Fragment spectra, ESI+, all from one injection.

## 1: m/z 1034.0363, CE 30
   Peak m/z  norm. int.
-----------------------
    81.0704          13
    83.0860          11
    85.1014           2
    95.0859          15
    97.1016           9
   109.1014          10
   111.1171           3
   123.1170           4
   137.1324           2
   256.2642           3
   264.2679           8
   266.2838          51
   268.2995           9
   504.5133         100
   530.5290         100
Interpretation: Small ions: 95.0859 C7H11+, 83.0860 C6H11+, 81.0704 C6H9+. Formula: undetermined. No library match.

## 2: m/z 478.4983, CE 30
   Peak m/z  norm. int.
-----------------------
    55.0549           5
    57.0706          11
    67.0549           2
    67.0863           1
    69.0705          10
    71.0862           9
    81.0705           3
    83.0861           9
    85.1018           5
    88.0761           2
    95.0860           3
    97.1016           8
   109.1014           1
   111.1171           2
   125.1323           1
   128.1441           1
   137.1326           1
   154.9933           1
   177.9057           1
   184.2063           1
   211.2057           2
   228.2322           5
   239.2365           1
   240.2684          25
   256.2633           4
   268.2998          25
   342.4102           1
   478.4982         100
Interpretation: Composition C32H64NO+; not identified further. (p = 0.99).

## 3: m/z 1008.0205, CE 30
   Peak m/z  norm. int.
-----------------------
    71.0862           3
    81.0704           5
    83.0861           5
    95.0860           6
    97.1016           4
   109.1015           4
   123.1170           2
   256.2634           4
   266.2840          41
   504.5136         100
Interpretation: Composition C68H131N2O2+; not identified further.

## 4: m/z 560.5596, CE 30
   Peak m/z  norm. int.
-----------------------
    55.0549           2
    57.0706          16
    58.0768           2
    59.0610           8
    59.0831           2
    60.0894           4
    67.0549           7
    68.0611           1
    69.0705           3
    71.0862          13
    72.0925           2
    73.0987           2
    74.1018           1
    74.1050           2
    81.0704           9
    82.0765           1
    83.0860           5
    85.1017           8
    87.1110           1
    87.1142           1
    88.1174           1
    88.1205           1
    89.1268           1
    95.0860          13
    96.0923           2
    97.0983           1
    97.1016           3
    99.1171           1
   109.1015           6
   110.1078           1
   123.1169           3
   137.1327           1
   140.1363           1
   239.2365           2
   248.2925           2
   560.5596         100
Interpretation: Small ions: 95.0860 C7H11+, 71.0862 C5H11+, 57.0706 C4H9+. Formula: undetermined. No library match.

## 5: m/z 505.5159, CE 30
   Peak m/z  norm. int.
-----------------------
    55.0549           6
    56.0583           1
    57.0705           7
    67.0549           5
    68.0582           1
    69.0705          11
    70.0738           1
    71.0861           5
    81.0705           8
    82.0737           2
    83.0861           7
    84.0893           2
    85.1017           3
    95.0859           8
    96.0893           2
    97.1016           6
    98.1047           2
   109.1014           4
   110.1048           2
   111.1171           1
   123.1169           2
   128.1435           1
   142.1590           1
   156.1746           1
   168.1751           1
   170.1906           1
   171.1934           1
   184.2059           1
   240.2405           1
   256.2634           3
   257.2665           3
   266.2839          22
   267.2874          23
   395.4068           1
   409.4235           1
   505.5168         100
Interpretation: Best ion formula, uncertain: C34H66NO+. The selected precursor is its M+1 isotope peak. (p = 0.85).

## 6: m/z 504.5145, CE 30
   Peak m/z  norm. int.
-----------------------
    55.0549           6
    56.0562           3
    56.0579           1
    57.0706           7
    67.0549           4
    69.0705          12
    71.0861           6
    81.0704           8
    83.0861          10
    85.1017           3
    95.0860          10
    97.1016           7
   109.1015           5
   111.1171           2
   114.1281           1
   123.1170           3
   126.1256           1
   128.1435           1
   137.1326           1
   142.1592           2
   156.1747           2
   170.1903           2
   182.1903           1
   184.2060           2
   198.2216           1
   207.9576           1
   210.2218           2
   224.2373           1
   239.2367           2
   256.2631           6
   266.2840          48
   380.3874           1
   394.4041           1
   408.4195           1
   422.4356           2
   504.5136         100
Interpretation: Composition C34H66NO+; not identified further. (p = 0.98).

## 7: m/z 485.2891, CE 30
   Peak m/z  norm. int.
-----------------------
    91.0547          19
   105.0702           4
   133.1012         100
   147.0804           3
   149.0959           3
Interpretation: Fragments: 133.1012 C10H13+, 105.0702 C8H9+, 91.0547 C7H7+. Likely CCCc1ccc(C2OC(C(O)CO)C3OC(c4ccc(CCC)cc4)OC(CCC)C3O2)cc1 (C29H40O6, [M+H]+). (p = 0.87).
Candidates for C29H40O6 [M+H]+, with the chance of each: CCCc1ccc(C2OC(C(O)CO)C3OC(c4ccc(CCC)cc4)OC(CCC)C3O2)cc1, p=0.87 | none of these, p=0.13

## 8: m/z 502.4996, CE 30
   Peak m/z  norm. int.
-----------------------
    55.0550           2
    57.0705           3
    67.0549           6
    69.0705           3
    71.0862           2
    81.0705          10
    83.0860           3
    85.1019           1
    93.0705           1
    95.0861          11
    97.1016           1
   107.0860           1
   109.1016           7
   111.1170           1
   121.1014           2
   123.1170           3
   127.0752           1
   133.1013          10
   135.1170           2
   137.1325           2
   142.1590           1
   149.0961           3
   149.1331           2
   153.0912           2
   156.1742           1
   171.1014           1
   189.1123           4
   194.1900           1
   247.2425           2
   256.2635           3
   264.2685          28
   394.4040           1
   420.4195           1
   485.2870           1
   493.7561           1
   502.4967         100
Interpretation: Small ions: 133.1013 C10H13+, 95.0861 C7H11+, 81.0705 C6H9+. Formula: undetermined. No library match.

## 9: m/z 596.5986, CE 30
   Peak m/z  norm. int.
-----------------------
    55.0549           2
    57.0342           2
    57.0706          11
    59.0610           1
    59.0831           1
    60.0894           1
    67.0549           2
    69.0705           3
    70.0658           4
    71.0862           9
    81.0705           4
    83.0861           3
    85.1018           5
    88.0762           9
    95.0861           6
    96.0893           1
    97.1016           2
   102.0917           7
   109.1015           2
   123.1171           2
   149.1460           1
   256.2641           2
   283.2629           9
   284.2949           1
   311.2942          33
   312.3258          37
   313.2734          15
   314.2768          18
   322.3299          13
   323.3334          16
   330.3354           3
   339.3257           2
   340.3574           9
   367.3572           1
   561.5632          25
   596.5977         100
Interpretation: Neutral losses: H2O + NH3 to 561.5632. Fragment formulas: 561.5632 C38H73O2+, 102.0917 C5H12NO+, 95.0861 C7H11+, 88.0762 C4H10NO+, 71.0862 C5H11+, 57.0706 C4H9+. Best ion formula, uncertain: C38H78NO3+.

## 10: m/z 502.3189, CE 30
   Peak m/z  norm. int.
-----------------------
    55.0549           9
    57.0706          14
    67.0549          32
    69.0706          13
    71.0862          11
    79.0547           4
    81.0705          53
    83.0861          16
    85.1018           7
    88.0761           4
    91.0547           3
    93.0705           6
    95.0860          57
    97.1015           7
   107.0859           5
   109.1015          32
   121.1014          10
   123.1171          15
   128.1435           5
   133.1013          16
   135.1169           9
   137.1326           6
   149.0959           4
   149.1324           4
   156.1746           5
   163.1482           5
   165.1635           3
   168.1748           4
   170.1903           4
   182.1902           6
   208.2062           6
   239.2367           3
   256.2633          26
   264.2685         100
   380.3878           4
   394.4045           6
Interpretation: Small ions: 109.1015 C8H13+, 95.0860 C7H11+, 81.0705 C6H9+. Formula: undetermined. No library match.

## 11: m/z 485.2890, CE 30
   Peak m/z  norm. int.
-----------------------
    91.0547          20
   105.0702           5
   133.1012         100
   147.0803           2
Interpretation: Likely CCCc1ccc(C2OC(C(O)CO)C3OC(c4ccc(CCC)cc4)OC(CCC)C3O2)cc1 (C29H40O6, [M+H]+). (p = 0.87).
Candidates for C29H40O6 [M+H]+, with the chance of each: CCCc1ccc(C2OC(C(O)CO)C3OC(c4ccc(CCC)cc4)OC(CCC)C3O2)cc1, p=0.87 | none of these, p=0.13

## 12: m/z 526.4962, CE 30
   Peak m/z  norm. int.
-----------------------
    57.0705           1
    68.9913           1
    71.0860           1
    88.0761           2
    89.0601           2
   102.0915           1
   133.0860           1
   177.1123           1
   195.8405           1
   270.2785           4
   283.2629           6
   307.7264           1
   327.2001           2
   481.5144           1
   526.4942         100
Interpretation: Small ions: 133.0860 C6H13O3+, 89.0601 C4H9O2+, 88.0761 C4H10NO+. Possible markers: 133.0860 (polyethylene glycol unit), 89.0601 (polyethylene glycol unit). Formula: undetermined. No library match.

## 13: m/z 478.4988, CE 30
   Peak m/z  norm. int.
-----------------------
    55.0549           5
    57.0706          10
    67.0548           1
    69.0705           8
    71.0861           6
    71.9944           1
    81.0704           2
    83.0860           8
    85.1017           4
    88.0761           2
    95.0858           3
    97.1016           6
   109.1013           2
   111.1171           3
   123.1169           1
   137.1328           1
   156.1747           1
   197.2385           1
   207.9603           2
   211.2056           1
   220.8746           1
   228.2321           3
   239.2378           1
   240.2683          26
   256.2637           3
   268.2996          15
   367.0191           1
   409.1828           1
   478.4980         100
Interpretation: Composition C32H64NO+; not identified further. (p = 0.99).

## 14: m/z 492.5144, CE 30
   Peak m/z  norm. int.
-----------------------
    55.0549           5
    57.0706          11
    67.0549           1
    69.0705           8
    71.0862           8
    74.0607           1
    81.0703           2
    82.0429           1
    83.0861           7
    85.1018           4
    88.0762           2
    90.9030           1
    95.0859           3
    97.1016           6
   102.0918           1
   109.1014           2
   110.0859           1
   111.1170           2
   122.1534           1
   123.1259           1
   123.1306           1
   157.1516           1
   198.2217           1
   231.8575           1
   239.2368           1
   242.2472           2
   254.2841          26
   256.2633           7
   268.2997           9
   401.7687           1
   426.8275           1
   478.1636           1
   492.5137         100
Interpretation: Small ions: 71.0862 C5H11+, 69.0705 C5H9+, 57.0706 C4H9+. Formula: undetermined. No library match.

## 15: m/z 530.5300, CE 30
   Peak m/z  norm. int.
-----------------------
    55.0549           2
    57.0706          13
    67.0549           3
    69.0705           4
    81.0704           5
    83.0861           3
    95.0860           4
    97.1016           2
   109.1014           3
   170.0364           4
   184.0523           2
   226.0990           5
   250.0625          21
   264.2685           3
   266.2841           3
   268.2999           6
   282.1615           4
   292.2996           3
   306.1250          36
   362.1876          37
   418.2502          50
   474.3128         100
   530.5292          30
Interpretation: Composition C36H68NO+; not identified further. This scan alone may not settle the call. Much of the strong signal is not assigned to this ion.

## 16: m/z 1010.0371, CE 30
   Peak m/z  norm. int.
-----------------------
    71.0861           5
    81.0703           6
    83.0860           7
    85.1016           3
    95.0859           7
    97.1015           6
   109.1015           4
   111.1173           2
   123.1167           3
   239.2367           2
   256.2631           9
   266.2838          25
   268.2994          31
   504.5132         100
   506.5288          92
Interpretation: Small ions: 97.1015 C7H13+, 95.0859 C7H11+, 83.0860 C6H11+. Formula: undetermined. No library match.
